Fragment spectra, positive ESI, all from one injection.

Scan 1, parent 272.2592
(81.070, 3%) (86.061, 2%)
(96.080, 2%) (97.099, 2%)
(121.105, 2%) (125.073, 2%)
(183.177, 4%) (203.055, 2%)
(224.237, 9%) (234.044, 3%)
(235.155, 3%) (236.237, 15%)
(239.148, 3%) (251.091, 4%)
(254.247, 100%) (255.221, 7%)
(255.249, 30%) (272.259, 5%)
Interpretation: C16H34NO2+; most likely C16H33NO2 as [M+H]+. No structure assigned. This scan alone may not settle the call. Confidence 0.77. Elutes at 361 s.
Assigned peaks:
  224.237 = C15H30N+ loss of CH4O2
  236.237 = C16H30N+ loss of 2 H2O
  254.247 = C16H32NO+ loss of H2O
  272.259 = precursor

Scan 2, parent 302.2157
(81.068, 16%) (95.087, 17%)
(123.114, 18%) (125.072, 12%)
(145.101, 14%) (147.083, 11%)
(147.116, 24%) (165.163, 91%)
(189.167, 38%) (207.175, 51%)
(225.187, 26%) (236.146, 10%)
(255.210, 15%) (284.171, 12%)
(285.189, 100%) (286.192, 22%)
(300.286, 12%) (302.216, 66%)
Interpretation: Composition C16H32NO2S+; not identified further. This scan alone may not settle the call. Confidence 0.95. Elutes at 350 s.
Assigned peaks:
  145.101 = C11H13+ loss of C5H19NO2S
  147.083 = C7H15OS+ loss of C9H17NO
  147.116 = C11H15+ loss of C5H17NO2S
  165.163 = C12H21+ loss of C4H11NO2S
  189.167 = C11H25S+ loss of C5H7NO2
  207.175 = C14H23O+ loss of C2H9NOS
  225.187 = C14H25O2+ loss of C2H7NS
  236.146 = C14H22NS+ loss of C2H10O2
  285.189 = C16H29O2S+ loss of NH3
  302.216 = precursor

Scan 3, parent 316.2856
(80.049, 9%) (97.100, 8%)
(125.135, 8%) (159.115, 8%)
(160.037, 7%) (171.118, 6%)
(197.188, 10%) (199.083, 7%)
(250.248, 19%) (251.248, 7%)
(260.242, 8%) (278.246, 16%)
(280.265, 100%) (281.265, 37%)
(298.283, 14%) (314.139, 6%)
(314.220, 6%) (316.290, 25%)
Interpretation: Tentative composition C18H38NO3+. Confidence 0.87. Elutes at 356 s.
Assigned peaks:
  80.049 = C5H6N+
  97.100 = C7H13+
  280.265 = C18H34NO+ loss of 2 H2O

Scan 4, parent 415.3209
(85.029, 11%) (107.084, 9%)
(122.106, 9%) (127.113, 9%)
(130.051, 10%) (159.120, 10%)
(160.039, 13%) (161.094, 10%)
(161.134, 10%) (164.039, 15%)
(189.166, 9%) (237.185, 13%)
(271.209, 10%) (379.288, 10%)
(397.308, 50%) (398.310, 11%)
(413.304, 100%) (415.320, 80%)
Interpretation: Composition C27H43O3+; not identified further. Elutes at 357 s.

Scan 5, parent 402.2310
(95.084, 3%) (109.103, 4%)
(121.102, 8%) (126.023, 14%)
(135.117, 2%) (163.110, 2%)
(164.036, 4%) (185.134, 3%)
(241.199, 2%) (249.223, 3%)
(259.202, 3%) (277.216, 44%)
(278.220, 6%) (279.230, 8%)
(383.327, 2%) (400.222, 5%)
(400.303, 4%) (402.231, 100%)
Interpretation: C20H36NO5S+; most likely C20H35NO5S as [M+H]+. No structure assigned. Likely class: Fatty Acyls. Confidence 0.84. Elutes at 359 s.
Assigned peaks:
  95.084 = C7H11+
  121.102 = C9H13+
  126.023 = C2H8NO3S+
  135.117 = C10H15+
  185.134 = C14H17+
  241.199 = C15H29S+ loss of C5H7NO5
  249.223 = C17H29O+ loss of C3H7NO4S
  277.216 = C18H29O2+ loss of C2H7NO3S
  402.231 = precursor

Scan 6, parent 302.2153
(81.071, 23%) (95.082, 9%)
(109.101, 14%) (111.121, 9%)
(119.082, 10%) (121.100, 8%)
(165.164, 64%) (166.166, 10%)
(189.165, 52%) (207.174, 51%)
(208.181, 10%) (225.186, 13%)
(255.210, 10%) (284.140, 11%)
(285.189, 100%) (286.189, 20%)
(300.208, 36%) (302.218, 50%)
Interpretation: Neutral losses: NH3 to 285.189. Candidate ion formulas, none certain: C16H32NO2S+, score 0.55. The first would be C16H31NO2S as [M+H]+. If C16H32NO2S+: peaks explained: 285.189 C16H29O2S+, 225.186 C14H25O2+, 207.174 C14H23O+, 189.165 C14H21+, 165.164 C12H21+, 121.100 C9H13+, 109.101 C8H13+, 81.071 C6H9+. Elutes at 351 s.

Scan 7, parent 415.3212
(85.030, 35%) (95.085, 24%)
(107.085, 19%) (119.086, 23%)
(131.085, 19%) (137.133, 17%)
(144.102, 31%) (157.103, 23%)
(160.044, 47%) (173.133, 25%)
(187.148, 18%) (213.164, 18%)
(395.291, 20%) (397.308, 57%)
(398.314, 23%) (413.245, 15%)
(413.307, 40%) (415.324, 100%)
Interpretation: Composition C27H43O3+; not identified further. Elutes at 352 s.

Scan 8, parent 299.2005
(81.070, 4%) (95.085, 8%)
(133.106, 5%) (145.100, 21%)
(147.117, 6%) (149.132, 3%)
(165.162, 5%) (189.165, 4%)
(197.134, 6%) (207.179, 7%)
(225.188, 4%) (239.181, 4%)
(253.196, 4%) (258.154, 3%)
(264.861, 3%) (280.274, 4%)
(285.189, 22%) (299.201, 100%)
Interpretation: Composition C20H27O2+; not identified further. Elutes at 353 s.

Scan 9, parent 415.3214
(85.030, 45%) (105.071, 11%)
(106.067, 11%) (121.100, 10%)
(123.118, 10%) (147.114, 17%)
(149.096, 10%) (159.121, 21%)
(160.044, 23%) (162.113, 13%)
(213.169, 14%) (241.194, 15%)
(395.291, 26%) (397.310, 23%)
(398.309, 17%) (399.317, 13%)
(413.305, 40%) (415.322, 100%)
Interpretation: Composition C27H43O3+; not identified further. Elutes at 351 s.

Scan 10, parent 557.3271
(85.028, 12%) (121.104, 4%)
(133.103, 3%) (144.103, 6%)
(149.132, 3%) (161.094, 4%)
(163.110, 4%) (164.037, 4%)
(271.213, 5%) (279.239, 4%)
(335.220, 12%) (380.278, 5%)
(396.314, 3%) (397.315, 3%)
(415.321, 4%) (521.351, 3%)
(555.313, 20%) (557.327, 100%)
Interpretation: Neutral losses: HCl to 521.351. By mass alone: 149.132 C11H17+, 144.103 C7H14NO2+, 85.028 C4H5O2+. Elutes at 361 s.

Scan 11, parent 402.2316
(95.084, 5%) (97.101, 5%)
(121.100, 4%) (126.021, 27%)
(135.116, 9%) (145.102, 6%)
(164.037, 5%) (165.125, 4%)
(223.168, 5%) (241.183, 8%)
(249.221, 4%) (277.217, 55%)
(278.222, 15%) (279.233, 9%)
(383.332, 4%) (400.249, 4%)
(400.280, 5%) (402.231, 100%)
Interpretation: C20H36NO5S+; most likely C20H35NO5S as [M+H]+. No structure assigned. This scan alone may not settle the call. Confidence 0.79. Elutes at 357 s.
Assigned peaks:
  97.101 = C7H13+
  121.100 = C9H13+
  126.021 = C2H8NO3S+
  135.116 = C10H15+
  145.102 = C11H13+
  164.037 = C5H10NO3S+
  223.168 = C14H23O2+ loss of C6H13NO3S
  241.183 = C17H23N+•
  249.221 = C17H29O+ loss of C3H7NO4S
  277.217 = C18H29O2+ loss of C2H7NO3S
  279.233 = C18H31O2+ loss of C2H5NO3S
  402.231 = precursor

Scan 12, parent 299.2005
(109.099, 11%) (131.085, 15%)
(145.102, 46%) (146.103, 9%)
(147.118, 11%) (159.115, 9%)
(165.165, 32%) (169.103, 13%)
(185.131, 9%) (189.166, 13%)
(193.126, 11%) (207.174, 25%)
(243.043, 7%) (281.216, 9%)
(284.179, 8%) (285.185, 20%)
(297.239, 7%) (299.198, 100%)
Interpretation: By mass alone: 147.118 C11H15+, 145.102 C11H13+, 131.085 C10H11+. Elutes at 351 s.

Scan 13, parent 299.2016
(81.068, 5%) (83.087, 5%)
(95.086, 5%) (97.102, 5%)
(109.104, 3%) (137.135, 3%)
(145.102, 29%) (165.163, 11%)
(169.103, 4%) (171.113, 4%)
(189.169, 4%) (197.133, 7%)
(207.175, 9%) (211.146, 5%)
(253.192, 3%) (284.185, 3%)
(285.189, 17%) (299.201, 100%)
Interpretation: Tentative composition C20H27O2+. Confidence 0.87. Elutes at 352 s.
Assigned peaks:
  83.087 = C6H11+
  95.086 = C7H11+
  97.102 = C7H13+
  145.102 = C11H13+ loss of C9H14O2
  165.163 = C12H21+ loss of C8H6O2
  197.133 = C15H17+ loss of C5H10O2
  207.175 = C14H23O+ loss of C6H4O
  299.201 = precursor

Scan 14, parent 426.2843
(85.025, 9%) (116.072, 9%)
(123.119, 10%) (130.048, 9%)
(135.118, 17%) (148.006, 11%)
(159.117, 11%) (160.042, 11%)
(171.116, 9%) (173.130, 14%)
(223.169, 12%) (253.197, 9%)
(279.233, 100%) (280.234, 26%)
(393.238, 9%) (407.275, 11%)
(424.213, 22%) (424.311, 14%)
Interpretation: Tentative composition C23H40NO6+. Confidence 0.84. Elutes at 359 s.
Assigned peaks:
  135.118 = C10H15+
  159.117 = C12H15+
  171.116 = C13H15+
  223.169 = C14H23O2+
  279.233 = C18H31O2+ loss of C5H9NO4

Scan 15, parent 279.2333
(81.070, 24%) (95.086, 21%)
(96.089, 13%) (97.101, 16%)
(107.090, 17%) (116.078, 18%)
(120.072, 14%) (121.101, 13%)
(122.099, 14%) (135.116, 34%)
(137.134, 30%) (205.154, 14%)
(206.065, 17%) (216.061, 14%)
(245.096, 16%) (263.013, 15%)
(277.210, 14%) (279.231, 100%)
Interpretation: Tentative composition C18H31O2+. Some main peaks are unassigned, so the spectrum may be mixed. Elutes at 358 s.

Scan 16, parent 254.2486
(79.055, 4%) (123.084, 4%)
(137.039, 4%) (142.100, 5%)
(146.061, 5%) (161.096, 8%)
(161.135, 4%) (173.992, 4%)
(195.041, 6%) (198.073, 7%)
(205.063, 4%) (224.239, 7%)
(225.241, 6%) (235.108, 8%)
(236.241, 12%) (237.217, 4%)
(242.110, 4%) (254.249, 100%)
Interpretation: Tentative composition C16H32NO+. This scan alone may not settle the call. Elutes at 360 s.

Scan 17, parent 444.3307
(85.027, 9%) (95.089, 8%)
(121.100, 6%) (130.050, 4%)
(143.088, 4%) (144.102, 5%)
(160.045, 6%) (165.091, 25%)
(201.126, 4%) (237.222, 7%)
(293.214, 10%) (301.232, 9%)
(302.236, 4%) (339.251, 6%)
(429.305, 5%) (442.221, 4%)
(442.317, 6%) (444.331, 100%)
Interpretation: By mass alone: 130.050 C5H8NO3+. Elutes at 355 s.

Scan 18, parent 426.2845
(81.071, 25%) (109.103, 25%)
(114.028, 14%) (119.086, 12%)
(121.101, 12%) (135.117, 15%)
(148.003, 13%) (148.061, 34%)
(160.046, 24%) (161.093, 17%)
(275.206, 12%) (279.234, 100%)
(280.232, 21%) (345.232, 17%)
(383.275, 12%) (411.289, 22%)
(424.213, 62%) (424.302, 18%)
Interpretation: Tentative composition C23H40NO6+. Elutes at 360 s.

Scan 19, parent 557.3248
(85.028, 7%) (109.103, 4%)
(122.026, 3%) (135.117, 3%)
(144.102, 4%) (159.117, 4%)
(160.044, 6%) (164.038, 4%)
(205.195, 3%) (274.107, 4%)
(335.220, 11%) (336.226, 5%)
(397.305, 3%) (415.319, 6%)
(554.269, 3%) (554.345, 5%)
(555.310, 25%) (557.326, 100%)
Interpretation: By mass alone: 159.117 C12H15+, 135.117 C10H15+, 85.028 C4H5O2+. Elutes at 360 s.

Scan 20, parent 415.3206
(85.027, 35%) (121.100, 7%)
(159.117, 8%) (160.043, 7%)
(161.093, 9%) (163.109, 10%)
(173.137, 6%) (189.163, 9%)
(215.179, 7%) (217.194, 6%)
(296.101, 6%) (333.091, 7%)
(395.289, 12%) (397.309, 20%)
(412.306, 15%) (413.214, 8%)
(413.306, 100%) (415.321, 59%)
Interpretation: Composition C27H43O3+; not identified further. Elutes at 359 s.

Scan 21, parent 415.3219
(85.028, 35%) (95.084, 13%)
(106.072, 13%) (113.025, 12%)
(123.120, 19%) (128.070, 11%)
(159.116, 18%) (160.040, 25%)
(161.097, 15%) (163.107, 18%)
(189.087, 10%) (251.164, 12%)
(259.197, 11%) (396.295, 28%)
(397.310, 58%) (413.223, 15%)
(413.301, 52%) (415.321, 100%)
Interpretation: Tentative composition C27H43O3+. Elutes at 354 s.

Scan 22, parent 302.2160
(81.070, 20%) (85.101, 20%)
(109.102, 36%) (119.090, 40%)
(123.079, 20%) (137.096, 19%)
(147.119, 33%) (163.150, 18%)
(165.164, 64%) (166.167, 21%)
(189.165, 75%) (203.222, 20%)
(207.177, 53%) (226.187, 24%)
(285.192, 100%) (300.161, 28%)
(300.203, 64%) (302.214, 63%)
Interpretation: Tentative composition C16H32NO2S+. This scan alone may not settle the call. Elutes at 353 s.

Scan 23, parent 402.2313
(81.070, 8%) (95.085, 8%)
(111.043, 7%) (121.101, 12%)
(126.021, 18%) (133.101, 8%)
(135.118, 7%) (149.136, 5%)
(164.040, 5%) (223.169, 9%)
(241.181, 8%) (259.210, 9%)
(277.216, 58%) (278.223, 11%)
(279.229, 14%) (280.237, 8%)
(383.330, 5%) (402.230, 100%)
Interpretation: Tentative composition C20H36NO5S+. Likely class: Fatty Acyls. Confidence 0.55. Elutes at 356 s.
Assigned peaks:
  81.070 = C6H9+
  95.085 = C7H11+
  121.101 = C9H13+
  133.101 = C10H13+
  223.169 = C14H23O2+ loss of C6H13NO3S
  241.181 = C14H25O3+ loss of C6H11NO2S
  259.210 = C15H31OS+ loss of C5H5NO4
  277.216 = C18H29O2+ loss of C2H7NO3S
  278.223 = C18H30O2+•
  402.230 = precursor

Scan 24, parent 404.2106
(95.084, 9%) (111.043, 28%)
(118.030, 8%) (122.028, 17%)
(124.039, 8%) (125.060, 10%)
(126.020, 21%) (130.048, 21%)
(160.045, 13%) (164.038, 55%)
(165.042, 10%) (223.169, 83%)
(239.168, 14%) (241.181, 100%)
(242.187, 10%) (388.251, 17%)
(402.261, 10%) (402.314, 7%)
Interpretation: Tentative composition C19H34NO6S+. Confidence 0.80. Elutes at 349 s.
Assigned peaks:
  111.043 = C6H7O2+
  122.028 = C3H8NO2S+
  124.039 = C6H6NO2+
  125.060 = C7H9O2+
  126.020 = C5H4NO3+
  164.038 = C5H10NO3S+
  223.169 = C14H23O2+ loss of C5H11NO4S
  239.168 = C17H21N+•
  241.181 = C14H25O3+ loss of C5H9NO3S

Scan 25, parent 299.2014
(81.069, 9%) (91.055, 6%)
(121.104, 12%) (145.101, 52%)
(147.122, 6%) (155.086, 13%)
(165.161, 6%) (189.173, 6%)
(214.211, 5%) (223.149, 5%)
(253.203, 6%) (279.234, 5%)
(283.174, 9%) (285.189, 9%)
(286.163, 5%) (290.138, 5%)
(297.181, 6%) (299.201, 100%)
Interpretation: Tentative composition C20H27O2+. Confidence 0.86. Elutes at 356 s.
Assigned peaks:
  81.069 = C6H9+
  91.055 = C7H7+
  145.101 = C11H13+ loss of C9H14O2
  155.086 = C12H11+ loss of C8H16O2
  223.149 = C17H19+ loss of C3H8O2
  299.201 = precursor

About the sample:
Organism or sample type: Mus musculus
Acquired on: maXis
Study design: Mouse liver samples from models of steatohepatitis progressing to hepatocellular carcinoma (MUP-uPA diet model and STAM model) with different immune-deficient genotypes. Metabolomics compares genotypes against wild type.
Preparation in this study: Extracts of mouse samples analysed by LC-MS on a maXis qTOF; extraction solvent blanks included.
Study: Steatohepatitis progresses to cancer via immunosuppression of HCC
Keywords: HCC, NAFLD, NASH
Repository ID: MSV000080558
